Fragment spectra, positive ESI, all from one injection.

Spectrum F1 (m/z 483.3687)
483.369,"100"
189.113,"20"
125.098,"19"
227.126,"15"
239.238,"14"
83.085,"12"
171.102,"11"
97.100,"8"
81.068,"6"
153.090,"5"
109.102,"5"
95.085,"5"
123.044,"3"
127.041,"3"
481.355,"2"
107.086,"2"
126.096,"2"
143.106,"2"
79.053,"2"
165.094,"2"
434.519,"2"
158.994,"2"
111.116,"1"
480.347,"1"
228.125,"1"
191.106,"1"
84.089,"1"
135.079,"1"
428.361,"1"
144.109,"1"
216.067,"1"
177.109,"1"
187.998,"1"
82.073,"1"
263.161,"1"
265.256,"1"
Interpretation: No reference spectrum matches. No formula scored well. Small ions: 143.106 C8H15O2+, 123.044 C7H7O2+, 95.085 C7H11+. Elutes at 7.5 min.

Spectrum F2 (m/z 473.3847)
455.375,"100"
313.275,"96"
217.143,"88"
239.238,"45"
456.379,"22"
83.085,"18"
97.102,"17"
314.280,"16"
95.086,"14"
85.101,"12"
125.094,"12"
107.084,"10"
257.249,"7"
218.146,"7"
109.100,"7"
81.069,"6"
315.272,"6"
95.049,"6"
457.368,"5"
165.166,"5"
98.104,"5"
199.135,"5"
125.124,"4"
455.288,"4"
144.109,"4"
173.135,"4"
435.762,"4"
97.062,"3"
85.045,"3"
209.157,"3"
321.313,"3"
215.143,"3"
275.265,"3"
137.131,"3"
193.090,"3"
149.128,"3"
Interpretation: The ion is C27H53O6+. Elutes at 7.5 min.

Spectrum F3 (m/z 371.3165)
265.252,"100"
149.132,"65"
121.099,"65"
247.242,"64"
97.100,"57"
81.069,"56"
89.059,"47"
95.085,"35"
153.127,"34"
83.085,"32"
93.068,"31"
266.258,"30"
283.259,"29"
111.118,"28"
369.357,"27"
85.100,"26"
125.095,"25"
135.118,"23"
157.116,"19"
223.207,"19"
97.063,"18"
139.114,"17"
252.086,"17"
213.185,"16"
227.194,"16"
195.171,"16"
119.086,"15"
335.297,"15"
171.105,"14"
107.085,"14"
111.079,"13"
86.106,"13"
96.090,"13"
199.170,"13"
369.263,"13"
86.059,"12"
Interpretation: Tentative composition C22H43O4+. Elutes at 7.5 min.

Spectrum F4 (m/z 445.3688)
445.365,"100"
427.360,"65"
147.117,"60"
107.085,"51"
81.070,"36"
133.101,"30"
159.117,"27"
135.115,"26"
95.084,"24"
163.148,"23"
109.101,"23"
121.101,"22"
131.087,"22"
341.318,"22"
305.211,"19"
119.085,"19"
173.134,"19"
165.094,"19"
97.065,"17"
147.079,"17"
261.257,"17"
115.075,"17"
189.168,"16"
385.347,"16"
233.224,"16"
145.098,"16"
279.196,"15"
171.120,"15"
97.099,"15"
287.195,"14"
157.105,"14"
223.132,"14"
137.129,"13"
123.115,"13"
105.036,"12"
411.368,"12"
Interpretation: Tentative composition C29H49O3+. Elutes at 7.5 min.

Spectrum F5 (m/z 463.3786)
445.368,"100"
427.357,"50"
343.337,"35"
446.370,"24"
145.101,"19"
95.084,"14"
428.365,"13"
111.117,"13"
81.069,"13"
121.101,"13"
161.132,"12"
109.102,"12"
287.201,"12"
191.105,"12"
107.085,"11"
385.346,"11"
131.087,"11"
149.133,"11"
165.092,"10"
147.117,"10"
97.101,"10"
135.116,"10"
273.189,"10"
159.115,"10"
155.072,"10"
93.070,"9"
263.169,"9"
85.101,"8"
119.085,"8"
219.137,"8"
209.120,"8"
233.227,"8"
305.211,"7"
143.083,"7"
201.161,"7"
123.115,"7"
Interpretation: Ion C29H51O4+, likely [M+H]+ of C29H50O4; structure open. Estimated probability 0.90. Elutes at 7.5 min.
Peak formulas, by exact mass: 445.368 = C29H49O3+ (loss of H2O); 428.365 = C29H48O2+•; 427.357 = C29H47O2+ (loss of 2 H2O); 385.346 = C27H45O+ (loss of C2H6O3); 305.211 = C19H29O3+ (loss of C10H22O); 161.132 = C12H17+; 149.133 = C11H17+; 147.117 = C11H15+; 145.101 = C11H13+; 135.116 = C10H15+; 121.101 = C9H13+; 119.085 = C9H11+; 111.117 = C8H15+; 109.102 = C8H13+; 107.085 = C8H11+; 97.101 = C7H13+; 95.084 = C7H11+; 93.070 = C7H9+; 85.101 = C6H13+; 81.069 = C6H9+
Possible structures for C29H50O4 [M+H]+ (probability): CCC(CCC(C)C1CCC2C3COC(=O)C4CC(O)C(O)CC4(C)C3CCC12C)C(C)C, p=11%; something else, p=89%

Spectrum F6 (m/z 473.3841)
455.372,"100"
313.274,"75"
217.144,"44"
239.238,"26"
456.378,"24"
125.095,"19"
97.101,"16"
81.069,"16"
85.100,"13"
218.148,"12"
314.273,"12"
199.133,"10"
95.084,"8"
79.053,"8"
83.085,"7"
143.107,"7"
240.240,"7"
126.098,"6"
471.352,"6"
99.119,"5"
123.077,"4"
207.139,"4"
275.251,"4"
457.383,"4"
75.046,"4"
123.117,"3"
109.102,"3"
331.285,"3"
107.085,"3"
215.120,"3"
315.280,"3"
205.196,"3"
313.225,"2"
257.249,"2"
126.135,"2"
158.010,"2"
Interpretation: Tentative composition C27H53O6+. Elutes at 7.5 min.
Peak formulas, by exact mass: 455.372 = C27H51O5+ (loss of H2O); 217.144 = C11H21O4+; 199.133 = C11H19O3+; 143.107 = C8H15O2+; 125.095 = C8H13O+; 97.101 = C7H13+; 85.100 = C6H13+; 83.085 = C6H11+; 81.069 = C6H9+; 79.053 = C6H7+

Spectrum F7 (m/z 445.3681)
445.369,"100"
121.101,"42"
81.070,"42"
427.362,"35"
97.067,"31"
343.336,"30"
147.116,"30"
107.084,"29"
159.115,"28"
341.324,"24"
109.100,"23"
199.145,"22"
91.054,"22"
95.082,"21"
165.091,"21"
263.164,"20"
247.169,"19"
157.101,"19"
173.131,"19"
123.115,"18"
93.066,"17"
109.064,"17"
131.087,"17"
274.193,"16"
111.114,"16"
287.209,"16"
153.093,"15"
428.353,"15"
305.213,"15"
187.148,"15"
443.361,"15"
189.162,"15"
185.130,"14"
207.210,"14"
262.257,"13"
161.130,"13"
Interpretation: The ion is C29H49O3+. Elutes at 7.5 min.

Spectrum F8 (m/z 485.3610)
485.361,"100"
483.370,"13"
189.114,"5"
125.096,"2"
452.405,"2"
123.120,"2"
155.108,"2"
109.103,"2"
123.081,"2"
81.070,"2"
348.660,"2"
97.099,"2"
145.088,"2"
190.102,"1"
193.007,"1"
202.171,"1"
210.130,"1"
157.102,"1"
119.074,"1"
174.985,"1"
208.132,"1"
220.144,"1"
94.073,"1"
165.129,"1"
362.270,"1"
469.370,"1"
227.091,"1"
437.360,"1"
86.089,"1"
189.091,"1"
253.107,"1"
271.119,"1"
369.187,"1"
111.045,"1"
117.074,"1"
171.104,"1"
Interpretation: The ion is C29H50NaO4+. This ion alone may not settle the call. Elutes at 7.5 min.

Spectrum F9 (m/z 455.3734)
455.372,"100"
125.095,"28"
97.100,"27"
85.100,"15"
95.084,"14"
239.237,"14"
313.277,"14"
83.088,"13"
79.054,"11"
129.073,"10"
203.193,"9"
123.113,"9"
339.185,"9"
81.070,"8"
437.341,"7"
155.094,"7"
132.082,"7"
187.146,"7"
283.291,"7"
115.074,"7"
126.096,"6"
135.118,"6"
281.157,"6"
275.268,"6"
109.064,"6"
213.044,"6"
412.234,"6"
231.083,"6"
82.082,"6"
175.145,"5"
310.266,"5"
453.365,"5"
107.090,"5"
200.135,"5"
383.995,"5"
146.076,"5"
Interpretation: Tentative composition C27H51O5+. Elutes at 7.5 min.

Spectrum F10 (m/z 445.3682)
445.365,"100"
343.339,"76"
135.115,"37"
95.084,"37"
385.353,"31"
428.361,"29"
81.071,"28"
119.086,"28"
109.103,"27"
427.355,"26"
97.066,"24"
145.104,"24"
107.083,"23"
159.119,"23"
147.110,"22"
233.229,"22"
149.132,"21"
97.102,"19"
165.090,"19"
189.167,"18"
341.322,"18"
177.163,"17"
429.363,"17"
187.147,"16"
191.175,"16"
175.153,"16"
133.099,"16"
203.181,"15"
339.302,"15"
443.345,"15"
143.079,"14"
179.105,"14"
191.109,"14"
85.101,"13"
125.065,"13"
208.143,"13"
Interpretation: The ion is C29H49O3+. Elutes at 7.5 min.

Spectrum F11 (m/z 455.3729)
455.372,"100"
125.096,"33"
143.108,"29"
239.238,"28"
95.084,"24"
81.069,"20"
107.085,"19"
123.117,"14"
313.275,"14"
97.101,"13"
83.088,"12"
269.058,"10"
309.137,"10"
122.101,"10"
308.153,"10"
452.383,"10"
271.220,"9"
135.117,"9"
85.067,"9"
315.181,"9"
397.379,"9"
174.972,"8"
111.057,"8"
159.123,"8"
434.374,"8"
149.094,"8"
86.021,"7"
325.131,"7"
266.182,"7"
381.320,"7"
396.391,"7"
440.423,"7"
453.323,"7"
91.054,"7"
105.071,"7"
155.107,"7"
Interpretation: Tentative composition C27H51O5+. This ion alone may not settle the call. Elutes at 7.5 min.

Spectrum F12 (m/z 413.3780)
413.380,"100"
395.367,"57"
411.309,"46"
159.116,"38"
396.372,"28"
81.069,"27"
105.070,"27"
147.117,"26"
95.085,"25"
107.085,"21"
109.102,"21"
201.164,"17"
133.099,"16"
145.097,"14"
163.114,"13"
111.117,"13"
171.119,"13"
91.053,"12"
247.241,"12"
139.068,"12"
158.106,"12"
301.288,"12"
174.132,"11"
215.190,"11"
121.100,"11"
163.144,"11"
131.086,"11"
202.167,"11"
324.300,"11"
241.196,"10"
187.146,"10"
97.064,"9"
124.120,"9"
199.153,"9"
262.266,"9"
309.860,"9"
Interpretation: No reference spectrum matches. No formula scored well. Precursor loses H2O to 395.367. Small ions: 145.097 C6H13N2O2+, 131.086 C10H11+, 121.100 C9H13+, 111.117 C8H15+, 105.070 C8H9+, 97.064 C6H9O+. Elutes at 7.5 min.

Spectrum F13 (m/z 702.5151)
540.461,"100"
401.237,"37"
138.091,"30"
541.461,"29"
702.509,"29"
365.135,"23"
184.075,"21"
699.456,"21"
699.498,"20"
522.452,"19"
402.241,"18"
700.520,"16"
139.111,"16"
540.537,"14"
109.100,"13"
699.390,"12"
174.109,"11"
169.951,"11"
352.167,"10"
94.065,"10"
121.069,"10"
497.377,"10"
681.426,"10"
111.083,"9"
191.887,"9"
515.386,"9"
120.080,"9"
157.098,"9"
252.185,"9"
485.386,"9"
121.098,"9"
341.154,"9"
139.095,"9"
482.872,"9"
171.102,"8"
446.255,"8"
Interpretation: A weak lead: HexCer 32:2;O4, C38H71NO10, [M+H]+. Estimated probability 0.53. Elutes at 7.6 min.
Peak formulas, by exact mass: 702.509 = C38H72NO10+ (precursor); 541.461 = C36H61O3+ (loss of C2H11NO7); 540.461 = C32H62NO5+ (loss of C6H10O5); 522.452 = C32H60NO4+ (loss of C6H12O6); 401.237 = C17H37O10+; 352.167 = C22H24O4+•; 184.075 = C12H10NO+; 171.102 = C9H15O3+; 139.111 = C9H15O+; 138.091 = C8H12NO+; 120.080 = C8H10N+; 94.065 = C6H8N+

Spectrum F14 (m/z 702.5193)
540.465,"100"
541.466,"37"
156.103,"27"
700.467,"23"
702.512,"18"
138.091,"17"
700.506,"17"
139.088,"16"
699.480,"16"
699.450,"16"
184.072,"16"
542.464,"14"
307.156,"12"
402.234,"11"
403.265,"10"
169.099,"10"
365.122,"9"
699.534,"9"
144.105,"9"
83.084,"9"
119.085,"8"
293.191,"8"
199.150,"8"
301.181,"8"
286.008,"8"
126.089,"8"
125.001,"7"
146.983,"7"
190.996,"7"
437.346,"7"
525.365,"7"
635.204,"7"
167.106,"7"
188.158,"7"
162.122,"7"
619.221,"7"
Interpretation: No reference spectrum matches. No formula scored well. Precursor loses C6H10O5 to 540.465. Small ions: 138.091 C8H12NO+, 119.085 C9H11+. Elutes at 7.6 min.

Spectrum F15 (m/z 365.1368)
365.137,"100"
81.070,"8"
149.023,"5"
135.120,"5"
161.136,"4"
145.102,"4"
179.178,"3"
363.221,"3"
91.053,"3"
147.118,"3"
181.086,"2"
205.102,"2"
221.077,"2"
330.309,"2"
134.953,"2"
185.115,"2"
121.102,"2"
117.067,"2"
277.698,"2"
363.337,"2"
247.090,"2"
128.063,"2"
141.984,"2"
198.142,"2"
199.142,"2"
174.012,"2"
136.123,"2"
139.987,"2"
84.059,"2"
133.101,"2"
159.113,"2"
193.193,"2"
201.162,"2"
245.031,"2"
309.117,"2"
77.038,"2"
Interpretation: Tentative composition C20H22NaO5+. This scan alone may not settle the call. Elutes at 7.6 min.

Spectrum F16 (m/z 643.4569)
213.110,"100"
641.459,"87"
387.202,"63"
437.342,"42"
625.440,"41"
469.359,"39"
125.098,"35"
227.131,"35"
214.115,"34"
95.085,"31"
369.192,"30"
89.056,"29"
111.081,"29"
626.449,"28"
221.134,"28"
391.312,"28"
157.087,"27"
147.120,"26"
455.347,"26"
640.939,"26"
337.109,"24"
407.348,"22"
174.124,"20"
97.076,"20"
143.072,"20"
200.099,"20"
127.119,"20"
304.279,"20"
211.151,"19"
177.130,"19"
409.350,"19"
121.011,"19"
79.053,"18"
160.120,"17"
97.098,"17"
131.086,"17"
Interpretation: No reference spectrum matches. No formula scored well. Small ions: 131.086 C10H11+, 111.081 C7H11O+, 97.076 C5H9N2+, 95.085 C7H11+. Elutes at 7.6 min.

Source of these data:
Organism: Homo sapiens
Acquired on: maXis
Study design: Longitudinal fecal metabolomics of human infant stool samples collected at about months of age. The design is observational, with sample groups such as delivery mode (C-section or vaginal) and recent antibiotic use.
Sample: material: stool; treatment: antibiotic use within <6 months; extract: 90% EtOH; clinical group: born by C-section
Title: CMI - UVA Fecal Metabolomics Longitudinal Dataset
Keywords: CMI, GNPS, Fecal, Metabolomics
